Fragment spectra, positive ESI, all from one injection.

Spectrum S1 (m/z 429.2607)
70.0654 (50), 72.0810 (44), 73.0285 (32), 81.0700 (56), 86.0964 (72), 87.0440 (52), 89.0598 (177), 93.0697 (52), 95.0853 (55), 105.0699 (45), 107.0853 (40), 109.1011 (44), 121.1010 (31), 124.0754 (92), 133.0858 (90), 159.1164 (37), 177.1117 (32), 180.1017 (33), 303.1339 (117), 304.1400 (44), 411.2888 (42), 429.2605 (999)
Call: By mass alone: 159.1164 C12H15+, 121.1010 C9H13+, 109.1011 C8H13+, 107.0853 C8H11+, 105.0699 C8H9+, 95.0853 C7H11+, 93.0697 C7H9+, 89.0598 C4H9O2+, 87.0440 C4H7O2+, 86.0964 C5H12N+, 81.0700 C6H9+, 73.0285 C3H5O2+, 72.0810 C4H10N+, 70.0654 C4H8N+. It comes off at 248 s.

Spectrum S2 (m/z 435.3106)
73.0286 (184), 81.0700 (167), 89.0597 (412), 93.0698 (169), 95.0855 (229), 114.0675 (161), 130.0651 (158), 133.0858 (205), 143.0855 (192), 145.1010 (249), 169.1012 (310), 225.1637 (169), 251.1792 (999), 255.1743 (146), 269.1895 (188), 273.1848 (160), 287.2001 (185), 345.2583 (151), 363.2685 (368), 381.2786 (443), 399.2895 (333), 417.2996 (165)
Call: Best ion formula, uncertain: C26H43O5+. (p = 0.82). It comes off at 245 s.
Assigned peaks: 73.0286 C3H5O2+; 81.0700 C6H9+; 93.0698 C7H9+; 95.0855 C7H11+; 143.0855 C11H11+; 145.1010 C11H13+; 169.1012 C13H13+; 225.1637 C17H21+; 273.1848 C18H25O2+; 287.2001 C19H27O2+; 345.2583 C26H33+ (loss of H10O5); 363.2685 C26H35O+ (loss of H8O4); 381.2786 C26H37O2+ (loss of 3 H2O); 399.2895 C26H39O3+ (loss of 2 H2O); 417.2996 C26H41O4+ (loss of H2O)

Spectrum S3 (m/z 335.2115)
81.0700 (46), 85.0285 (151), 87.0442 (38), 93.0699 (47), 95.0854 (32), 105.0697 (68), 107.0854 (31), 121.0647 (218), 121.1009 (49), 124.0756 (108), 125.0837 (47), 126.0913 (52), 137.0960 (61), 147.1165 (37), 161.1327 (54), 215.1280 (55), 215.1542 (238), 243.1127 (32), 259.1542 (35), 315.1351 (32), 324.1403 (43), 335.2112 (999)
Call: Ion formula C22H27N2O+; adduct and structure open. A better scan would help confirm this. (p = 0.92). It comes off at 253 s.
Assigned peaks: 81.0700 C6H9+; 93.0699 C7H9+; 95.0854 C7H11+; 105.0697 C8H9+; 107.0854 C8H11+; 121.0647 C8H9O+; 121.1009 C9H13+; 124.0756 C7H10NO+; 126.0913 C7H12NO+; 137.0960 C9H13O+; 147.1165 C11H15+; 161.1327 C12H17+; 215.1542 C14H19N2+; 335.2112 precursor

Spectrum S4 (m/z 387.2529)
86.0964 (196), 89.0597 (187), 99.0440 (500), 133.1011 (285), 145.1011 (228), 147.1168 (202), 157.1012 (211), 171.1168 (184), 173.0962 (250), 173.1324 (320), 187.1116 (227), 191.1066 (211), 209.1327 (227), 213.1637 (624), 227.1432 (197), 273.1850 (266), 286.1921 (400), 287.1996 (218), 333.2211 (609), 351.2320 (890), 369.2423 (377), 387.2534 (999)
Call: Mass differences fit H2O to 369.2423, 2 H2O to 351.2320, 3 H2O to 333.2211. By mass alone: 173.1324 C13H17+, 171.1168 C13H15+, 157.1012 C12H13+, 147.1168 C11H15+, 145.1011 C11H13+, 99.0440 C5H7O2+, 89.0597 C4H9O2+, 86.0964 C5H12N+. It comes off at 247 s.

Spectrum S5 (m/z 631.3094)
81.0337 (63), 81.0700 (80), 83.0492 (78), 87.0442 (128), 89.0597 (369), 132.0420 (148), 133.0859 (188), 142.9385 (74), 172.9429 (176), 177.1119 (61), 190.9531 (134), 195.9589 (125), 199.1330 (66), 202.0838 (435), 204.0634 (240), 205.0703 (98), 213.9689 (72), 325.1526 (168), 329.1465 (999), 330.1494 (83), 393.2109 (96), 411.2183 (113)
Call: Ion C33H44N4NaO7+, likely [M+Na]+ of C33H44N4O7; structure open. Class: Tetrapyrroles and derivatives. This ion alone may not settle the call. (p = 0.79). It comes off at 252 s.
Assigned peaks: 81.0337 C5H5O+; 81.0700 C6H9+; 83.0492 C5H7O+; 87.0442 C4H7O2+; 132.0420 C6H7NNaO+; 199.1330 C11H19O3+; 202.0838 C10H13NNaO2+; 204.0634 C9H11NNaO3+; 325.1526 C17H22N2NaO3+; 393.2109 C17H30N4NaO5+

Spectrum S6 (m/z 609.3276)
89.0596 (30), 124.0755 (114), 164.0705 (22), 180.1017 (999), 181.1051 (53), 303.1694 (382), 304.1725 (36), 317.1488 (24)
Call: Best ion formula, uncertain: C33H45N4O7+. Class: Tetrapyrroles and derivatives. (p = 0.87). It comes off at 249 s.
Assigned peaks: 124.0755 C7H10NO+; 180.1017 C10H14NO2+; 303.1694 C17H23N2O3+

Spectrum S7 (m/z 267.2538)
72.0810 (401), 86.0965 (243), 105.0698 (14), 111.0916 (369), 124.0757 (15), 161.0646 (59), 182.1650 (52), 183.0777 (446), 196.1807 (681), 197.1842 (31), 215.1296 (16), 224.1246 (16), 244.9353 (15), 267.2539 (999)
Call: Best ion formula, uncertain: C15H31N4+. (p = 0.78). It comes off at 238 s.
Assigned peaks: 72.0810 C4H10N+; 86.0965 C5H12N+; 111.0916 C6H11N2+; 182.1650 C10H20N3+ (loss of C5H11N); 196.1807 C11H22N3+ (loss of C4H9N); 267.2539 precursor

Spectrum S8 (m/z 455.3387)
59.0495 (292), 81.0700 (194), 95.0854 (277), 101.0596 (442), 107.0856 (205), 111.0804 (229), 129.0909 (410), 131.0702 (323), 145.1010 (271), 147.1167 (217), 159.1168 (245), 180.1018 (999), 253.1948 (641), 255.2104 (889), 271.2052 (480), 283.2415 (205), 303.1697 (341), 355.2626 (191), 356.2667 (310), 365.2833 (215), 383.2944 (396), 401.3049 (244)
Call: By mass alone: 159.1168 C12H15+, 147.1167 C11H15+, 145.1010 C11H13+, 131.0702 C6H11O3+, 129.0909 C7H13O2+, 111.0804 C7H11O+, 107.0856 C8H11+, 101.0596 C5H9O2+, 95.0854 C7H11+, 81.0700 C6H9+, 59.0495 C3H7O+. It comes off at 253 s.

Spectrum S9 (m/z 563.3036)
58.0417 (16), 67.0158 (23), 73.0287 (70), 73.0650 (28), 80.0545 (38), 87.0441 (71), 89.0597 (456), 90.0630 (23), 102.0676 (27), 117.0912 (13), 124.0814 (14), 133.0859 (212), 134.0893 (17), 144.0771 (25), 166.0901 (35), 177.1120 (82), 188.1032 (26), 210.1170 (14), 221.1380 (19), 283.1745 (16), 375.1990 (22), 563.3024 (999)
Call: Ion C25H48NaO12+, likely [M+Na]+ of C25H48O12; structure open. This ion alone may not settle the call. (p = 0.86). It comes off at 242 s.
Assigned peaks: 67.0158 C2H4NaO+; 73.0287 C3H5O2+; 73.0650 C4H9O+; 87.0441 C4H7O2+; 89.0597 C4H9O2+; 177.1120 C8H17O4+; 221.1380 C10H21O5+; 375.1990 C16H32NaO8+; 563.3024 precursor

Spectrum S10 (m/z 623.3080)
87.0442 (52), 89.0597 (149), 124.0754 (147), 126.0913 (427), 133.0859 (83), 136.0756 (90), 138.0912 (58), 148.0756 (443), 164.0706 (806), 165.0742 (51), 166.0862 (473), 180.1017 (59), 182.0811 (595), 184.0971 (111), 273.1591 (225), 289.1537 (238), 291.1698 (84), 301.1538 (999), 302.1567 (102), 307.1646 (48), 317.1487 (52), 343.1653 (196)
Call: Best ion formula, uncertain: C33H43N4O8+. This ion alone may not settle the call. (p = 0.67). It comes off at 252 s.
Assigned peaks: 87.0442 C4H7O2+; 124.0754 C7H10NO+; 126.0913 C7H12NO+; 136.0756 C8H10NO+; 138.0912 C8H12NO+; 148.0756 C9H10NO+; 164.0706 C9H10NO2+; 166.0862 C9H12NO2+; 180.1017 C10H14NO2+; 182.0811 C9H12NO3+; 184.0971 C9H14NO3+; 273.1591 C16H21N2O2+; 289.1537 C16H21N2O3+; 291.1698 C16H23N2O3+; 301.1538 C17H21N2O3+; 307.1646 C16H23N2O4+; 317.1487 C17H21N2O4+; 343.1653 C19H23N2O4+

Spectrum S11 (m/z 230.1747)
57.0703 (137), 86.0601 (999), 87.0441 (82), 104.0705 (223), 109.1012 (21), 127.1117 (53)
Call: [M+H]+ of C12H23NO3; a weak lead is Gly-C10:0, CCCCCCCCCC(=O)NCC(=O)O or something close to it. Class: Carboxylic acids and derivatives. (p = 0.68). It comes off at 251 s.
Chance of each structure for C12H23NO3 [M+H]+: GABA-C8:0, CCCCCCCC(=O)NCCCC(=O)O 0.23; Gly-C10:0, CCCCCCCCCC(=O)NCC(=O)O 0.04; something else 0.73
Assigned peaks: 57.0703 C4H9+; 86.0601 C4H8NO+; 87.0441 C4H7O2+; 104.0705 C4H10NO2+; 127.1117 C8H15O+

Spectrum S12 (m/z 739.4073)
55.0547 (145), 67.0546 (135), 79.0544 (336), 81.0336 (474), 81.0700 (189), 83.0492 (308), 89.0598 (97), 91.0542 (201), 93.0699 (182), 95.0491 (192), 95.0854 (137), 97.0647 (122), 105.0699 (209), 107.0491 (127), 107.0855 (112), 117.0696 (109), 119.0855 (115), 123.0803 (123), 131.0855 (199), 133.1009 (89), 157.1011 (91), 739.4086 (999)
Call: Ion C33H64NaO16+, likely [M+Na]+ of C33H64O16; structure open. This ion alone may not settle the call. (p = 0.84). It comes off at 252 s.
Assigned peaks: 55.0547 C4H7+; 67.0546 C5H7+; 79.0544 C6H7+; 81.0336 C5H5O+; 81.0700 C6H9+; 83.0492 C5H7O+; 89.0598 C4H9O2+; 91.0542 C7H7+; 93.0699 C7H9+; 95.0491 C6H7O+; 95.0854 C7H11+; 97.0647 C6H9O+; 105.0699 C8H9+; 107.0491 C7H7O+; 107.0855 C8H11+; 117.0696 C9H9+; 119.0855 C9H11+; 123.0803 C8H11O+; 131.0855 C10H11+; 157.1011 C12H13+; 739.4086 precursor

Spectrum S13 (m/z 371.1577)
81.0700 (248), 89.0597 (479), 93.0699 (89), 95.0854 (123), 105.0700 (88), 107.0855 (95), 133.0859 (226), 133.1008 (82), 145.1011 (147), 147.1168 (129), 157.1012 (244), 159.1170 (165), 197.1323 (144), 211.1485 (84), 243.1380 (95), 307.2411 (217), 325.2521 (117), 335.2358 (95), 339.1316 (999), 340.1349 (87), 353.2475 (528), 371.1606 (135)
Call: Best ion formula, uncertain: C16H26NaO8+. What was isolated is the M+2 isotope of that ion. (p = 0.51). It comes off at 246 s.

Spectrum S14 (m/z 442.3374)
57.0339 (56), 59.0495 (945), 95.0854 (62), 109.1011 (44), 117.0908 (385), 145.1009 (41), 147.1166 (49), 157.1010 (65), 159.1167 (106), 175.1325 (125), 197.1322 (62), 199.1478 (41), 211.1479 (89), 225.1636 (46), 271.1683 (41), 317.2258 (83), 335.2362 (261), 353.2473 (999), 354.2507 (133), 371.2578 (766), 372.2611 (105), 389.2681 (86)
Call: Ion formula C21H48NO8+; adduct and structure open. This ion alone may not settle the call. Some main peaks are unassigned, so the spectrum may be mixed. It comes off at 251 s.

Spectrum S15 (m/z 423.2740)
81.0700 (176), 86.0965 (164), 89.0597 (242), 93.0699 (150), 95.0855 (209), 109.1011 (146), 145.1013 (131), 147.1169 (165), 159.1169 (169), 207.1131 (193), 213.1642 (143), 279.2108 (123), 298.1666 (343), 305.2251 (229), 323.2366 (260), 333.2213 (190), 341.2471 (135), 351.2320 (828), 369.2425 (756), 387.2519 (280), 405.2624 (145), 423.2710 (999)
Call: Mass differences fit H2O to 405.2624, 2 H2O to 387.2519, 3 H2O to 369.2425. By mass alone: 159.1169 C12H15+, 147.1169 C11H15+, 145.1013 C11H13+, 109.1011 C8H13+, 95.0855 C7H11+, 93.0699 C7H9+, 89.0597 C4H9O2+, 86.0965 C5H12N+, 81.0700 C6H9+. It comes off at 238 s.

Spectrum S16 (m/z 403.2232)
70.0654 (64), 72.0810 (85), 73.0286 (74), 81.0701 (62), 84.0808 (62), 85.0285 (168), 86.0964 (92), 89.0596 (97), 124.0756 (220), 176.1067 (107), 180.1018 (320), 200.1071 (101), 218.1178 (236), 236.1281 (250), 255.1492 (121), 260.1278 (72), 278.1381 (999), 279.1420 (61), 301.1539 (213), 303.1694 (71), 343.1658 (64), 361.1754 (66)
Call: By mass alone: 89.0596 C4H9O2+, 86.0964 C5H12N+, 85.0285 C4H5O2+, 84.0808 C5H10N+, 81.0701 C6H9+, 73.0286 C3H5O2+, 72.0810 C4H10N+, 70.0654 C4H8N+. Ranked ion formulas (unconfirmed): C22H31N2O5+ 0.29. It comes off at 244 s.

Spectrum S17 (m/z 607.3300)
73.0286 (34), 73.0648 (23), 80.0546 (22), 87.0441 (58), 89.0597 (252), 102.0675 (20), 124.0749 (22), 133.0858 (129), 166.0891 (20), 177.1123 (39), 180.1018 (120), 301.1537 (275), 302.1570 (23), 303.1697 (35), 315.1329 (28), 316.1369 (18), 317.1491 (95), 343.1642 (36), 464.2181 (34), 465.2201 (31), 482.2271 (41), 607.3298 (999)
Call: Best ion formula, uncertain: C29H51O13+. A better scan would help confirm this. It comes off at 245 s.

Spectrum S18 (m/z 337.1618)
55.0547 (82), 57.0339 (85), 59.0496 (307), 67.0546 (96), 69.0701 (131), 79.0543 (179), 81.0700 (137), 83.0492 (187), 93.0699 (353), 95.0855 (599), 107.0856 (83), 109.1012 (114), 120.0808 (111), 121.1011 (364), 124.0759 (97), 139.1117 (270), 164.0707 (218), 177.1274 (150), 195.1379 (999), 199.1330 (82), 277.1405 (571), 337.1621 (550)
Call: Mass differences fit C2H4O2 to 277.1405. By mass alone: 139.1117 C9H15O+, 124.0759 C7H10NO+, 121.1011 C9H13+, 120.0808 C8H10N+, 109.1012 C8H13+, 107.0856 C8H11+, 95.0855 C7H11+, 93.0699 C7H9+, 83.0492 C5H7O+, 81.0700 C6H9+, 79.0543 C6H7+, 69.0701 C5H9+, 67.0546 C5H7+, 59.0496 C3H7O+, 57.0339 C3H5O+, 55.0547 C4H7+. Ranked ion formulas (unconfirmed): C13H25N2O8+ 0.10. It comes off at 240 s.

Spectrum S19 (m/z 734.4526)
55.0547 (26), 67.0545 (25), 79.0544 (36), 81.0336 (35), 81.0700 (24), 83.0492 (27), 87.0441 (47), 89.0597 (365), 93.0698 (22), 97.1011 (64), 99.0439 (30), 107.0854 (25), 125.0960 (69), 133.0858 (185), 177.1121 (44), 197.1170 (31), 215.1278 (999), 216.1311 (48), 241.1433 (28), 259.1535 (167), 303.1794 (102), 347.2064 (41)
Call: Ion C33H68NO16+, likely [M+NH4]+ of C33H64O16; structure open. A better scan would help confirm this. (p = 0.81). It comes off at 252 s.
Assigned peaks: 87.0441 C4H7O2+; 89.0597 C4H9O2+; 97.1011 C7H13+; 125.0960 C8H13O+; 177.1121 C8H17O4+; 215.1278 C11H19O4+; 259.1535 C13H23O5+; 303.1794 C15H27O6+; 347.2064 C17H31O7+

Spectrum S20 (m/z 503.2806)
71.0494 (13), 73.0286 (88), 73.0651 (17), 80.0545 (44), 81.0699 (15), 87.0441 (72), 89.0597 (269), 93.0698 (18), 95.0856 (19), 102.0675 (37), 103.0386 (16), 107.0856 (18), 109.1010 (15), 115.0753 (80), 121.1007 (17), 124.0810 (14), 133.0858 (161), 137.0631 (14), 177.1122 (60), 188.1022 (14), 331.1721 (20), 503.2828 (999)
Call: Best ion formula, uncertain: C23H44NaO10+. This ion alone may not settle the call. (p = 0.64). It comes off at 253 s.
Assigned peaks: 71.0494 C4H7O+; 73.0286 C3H5O2+; 73.0651 C4H9O+; 81.0699 C6H9+; 87.0441 C4H7O2+; 89.0597 C4H9O2+; 93.0698 C7H9+; 95.0856 C7H11+; 103.0386 C4H7O3+; 107.0856 C8H11+; 109.1010 C8H13+; 115.0753 C6H11O2+; 121.1007 C9H13+; 177.1122 C8H17O4+; 331.1721 C14H28NaO7+; 503.2828 precursor

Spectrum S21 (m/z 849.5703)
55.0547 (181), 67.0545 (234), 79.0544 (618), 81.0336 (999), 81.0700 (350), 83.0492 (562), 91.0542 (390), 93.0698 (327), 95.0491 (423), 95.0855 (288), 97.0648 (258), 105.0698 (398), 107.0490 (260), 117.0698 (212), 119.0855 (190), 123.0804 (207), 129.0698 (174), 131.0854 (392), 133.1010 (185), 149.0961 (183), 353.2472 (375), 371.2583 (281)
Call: Best ion formula, uncertain: C48H81O12+. (p = 0.78). It comes off at 238 s.
Assigned peaks: 55.0547 C4H7+; 67.0545 C5H7+; 79.0544 C6H7+; 81.0336 C5H5O+; 81.0700 C6H9+; 83.0492 C5H7O+; 91.0542 C7H7+; 93.0698 C7H9+; 95.0491 C6H7O+; 95.0855 C7H11+; 97.0648 C6H9O+; 105.0698 C8H9+; 107.0490 C7H7O+; 117.0698 C9H9+; 119.0855 C9H11+; 123.0804 C8H11O+; 129.0698 C10H9+; 131.0854 C10H11+; 149.0961 C10H13O+; 353.2472 C24H33O2+; 371.2583 C24H35O3+

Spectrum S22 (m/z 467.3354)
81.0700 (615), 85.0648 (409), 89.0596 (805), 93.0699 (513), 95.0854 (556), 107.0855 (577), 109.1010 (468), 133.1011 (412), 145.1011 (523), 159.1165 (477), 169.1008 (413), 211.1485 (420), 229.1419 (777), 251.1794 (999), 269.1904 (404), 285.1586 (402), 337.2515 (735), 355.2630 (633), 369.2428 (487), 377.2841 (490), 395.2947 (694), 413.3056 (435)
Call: Best ion formula, uncertain: C27H47O6+. Class: Steroids and steroid derivatives. (p = 0.61). It comes off at 253 s.
Assigned peaks: 81.0700 C6H9+; 85.0648 C5H9O+; 93.0699 C7H9+; 95.0854 C7H11+; 107.0855 C8H11+; 109.1010 C8H13+; 145.1011 C11H13+; 159.1165 C12H15+; 169.1008 C13H13+; 211.1485 C16H19+; 251.1794 C19H23+; 337.2515 C24H33O+; 355.2630 C24H35O2+; 369.2428 C24H33O3+ (loss of C3H14O3); 377.2841 C27H37O+ (loss of H10O5); 395.2947 C27H39O2+ (loss of H8O4); 413.3056 C27H41O3+ (loss of 3 H2O)

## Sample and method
Sample origin: Homo sapiens
Acquired on: Q Exactive
Study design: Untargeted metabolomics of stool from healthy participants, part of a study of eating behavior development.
Extract: ethanol-water (9:1)
Clinical group: healthy
Method: C18 RP-UHPLC, Q Exactive, positive mode
Material: stool
Study: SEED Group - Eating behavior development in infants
Keywords: Metabolomics
Repository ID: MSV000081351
